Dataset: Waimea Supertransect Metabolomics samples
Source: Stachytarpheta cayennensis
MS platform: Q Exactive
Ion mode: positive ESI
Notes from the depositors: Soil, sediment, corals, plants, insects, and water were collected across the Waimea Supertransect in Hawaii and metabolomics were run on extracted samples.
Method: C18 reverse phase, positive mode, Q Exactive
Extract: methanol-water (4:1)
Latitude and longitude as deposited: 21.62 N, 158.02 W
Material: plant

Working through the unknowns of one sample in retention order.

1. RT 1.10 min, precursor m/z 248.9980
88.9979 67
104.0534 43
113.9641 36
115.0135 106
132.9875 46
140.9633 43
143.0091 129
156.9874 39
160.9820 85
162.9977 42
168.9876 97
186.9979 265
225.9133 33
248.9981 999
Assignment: Likely inorganic or metal-containing ion. This scan alone may not settle the call. (p = 0.78)

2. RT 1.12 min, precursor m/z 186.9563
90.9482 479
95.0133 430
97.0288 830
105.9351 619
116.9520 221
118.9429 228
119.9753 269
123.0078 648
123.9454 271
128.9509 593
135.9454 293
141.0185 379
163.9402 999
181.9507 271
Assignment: Likely inorganic or metal-containing ion. (p = 0.80)

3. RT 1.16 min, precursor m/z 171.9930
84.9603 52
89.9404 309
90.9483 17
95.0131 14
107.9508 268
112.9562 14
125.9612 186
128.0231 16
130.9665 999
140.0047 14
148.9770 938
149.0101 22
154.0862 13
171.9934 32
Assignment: Likely inorganic or metal-containing ion. (p = 0.80)

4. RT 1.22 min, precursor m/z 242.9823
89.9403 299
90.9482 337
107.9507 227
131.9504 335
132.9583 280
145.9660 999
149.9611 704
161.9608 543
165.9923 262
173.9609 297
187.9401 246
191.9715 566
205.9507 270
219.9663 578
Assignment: Likely inorganic or metal-containing ion. (p = 0.80)

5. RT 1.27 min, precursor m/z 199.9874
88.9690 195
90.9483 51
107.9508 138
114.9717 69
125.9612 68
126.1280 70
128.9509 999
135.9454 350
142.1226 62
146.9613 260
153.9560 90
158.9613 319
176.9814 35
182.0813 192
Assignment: Likely inorganic or metal-containing ion. (p = 0.80)

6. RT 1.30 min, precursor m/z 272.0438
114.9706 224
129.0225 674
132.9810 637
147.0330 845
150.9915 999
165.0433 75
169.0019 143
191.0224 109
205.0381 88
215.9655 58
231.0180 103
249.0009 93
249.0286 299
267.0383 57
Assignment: Probably not a sample metabolite as such: calcium adduct ion, CaC9H14NO6+. (p = 0.72)

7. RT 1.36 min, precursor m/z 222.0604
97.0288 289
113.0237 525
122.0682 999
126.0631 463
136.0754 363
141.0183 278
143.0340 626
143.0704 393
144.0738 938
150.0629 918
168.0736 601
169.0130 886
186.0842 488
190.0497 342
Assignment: Ion formula C7H12NO7+; adduct and structure open. This scan alone may not settle the call.

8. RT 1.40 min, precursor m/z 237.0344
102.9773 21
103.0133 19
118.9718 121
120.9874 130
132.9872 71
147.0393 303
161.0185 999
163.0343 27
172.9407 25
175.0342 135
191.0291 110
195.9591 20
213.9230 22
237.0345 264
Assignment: Likely inorganic or metal-containing ion. This scan alone may not settle the call. (p = 0.78)

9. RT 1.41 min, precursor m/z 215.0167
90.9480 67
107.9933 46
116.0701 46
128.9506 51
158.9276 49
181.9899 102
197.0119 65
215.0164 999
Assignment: Best ion formula, uncertain: C6H8NaO7+. This scan alone may not settle the call.

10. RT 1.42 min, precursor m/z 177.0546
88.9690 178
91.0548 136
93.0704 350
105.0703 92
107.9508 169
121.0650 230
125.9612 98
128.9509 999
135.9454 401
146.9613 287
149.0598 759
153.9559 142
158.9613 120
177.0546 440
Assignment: Best ion formula, uncertain: C10H9O3+. Some main peaks are unassigned, so the spectrum may be mixed.

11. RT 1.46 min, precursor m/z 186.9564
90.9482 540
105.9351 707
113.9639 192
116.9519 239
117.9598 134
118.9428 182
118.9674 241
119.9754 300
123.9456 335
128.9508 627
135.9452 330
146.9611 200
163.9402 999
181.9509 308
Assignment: Likely inorganic or metal-containing ion. (p = 0.80)

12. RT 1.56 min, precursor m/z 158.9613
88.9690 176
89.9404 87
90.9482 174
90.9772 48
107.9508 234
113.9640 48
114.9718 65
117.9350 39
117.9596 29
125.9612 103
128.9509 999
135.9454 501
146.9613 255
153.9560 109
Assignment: Likely inorganic or metal-containing ion. (p = 0.80)

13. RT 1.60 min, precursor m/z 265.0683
85.0289 111 C4H5O2+
85.0654 161 C5H9O+
98.9757 131
103.0755 294 C5H11O2+
122.0714 338
144.0479 61
153.9324 131
215.0308 316
229.0475 195
234.1086 92
235.0802 70
247.0575 999 C11H12NaO5+
250.1027 150
265.0682 576 C11H14NaO6+ precursor
Assignment: C11H14NaO6+; most likely C11H14O6 as [M+Na]+. No structure assigned. (p = 0.84).
Ranked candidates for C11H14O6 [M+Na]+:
  COC(=O)C1=COC(O)C2C1C=CC2(O)CO: 0.16
  COC(=O)C1=COC(O)C2C(C)=CC(O)C12O: 0.05
  COC(=O)C1=COC(O)=C2C(C)(O)CCC12O: 0.04
  COC(=O)C1=COC(O)C2C(CO)=CCC12O (in silico): 0.03
  other: 0.72

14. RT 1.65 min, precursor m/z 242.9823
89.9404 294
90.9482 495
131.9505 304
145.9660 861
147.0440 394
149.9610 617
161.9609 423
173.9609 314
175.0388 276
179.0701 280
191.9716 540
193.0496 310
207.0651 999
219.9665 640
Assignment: Likely inorganic or metal-containing ion. (p = 0.80)

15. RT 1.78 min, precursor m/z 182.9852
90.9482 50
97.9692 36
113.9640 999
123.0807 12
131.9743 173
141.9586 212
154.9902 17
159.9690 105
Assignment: Likely inorganic or metal-containing ion. (p = 0.80)
